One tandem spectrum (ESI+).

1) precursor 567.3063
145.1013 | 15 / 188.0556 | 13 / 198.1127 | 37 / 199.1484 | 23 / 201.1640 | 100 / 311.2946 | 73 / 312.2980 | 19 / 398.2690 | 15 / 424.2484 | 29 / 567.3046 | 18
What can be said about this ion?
Ranked ion formulas (unconfirmed): C32H43N2O7+ (score 0.51, explains 92%). If C32H43N2O7+: fragment formulas: 424.2484 C26H34NO4+, 398.2690 C25H36NO3+, 201.1640 C15H21+, 199.1484 C15H19+, 198.1127 C10H16NO3+, 188.0556 C7H10NO5+, 145.1013 C11H13+. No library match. It comes off at 542 s.

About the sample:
Sample origin: Alternaria
Instrument: Q Exactive
Extract: ethyl acetate
Material: fungal culture extract
Time: 3 weeks
Method: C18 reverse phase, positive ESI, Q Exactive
Data set: Chemical and Genetic Fungal Diversity
Keywords: LCMS, ALTERNARIA
MassIVE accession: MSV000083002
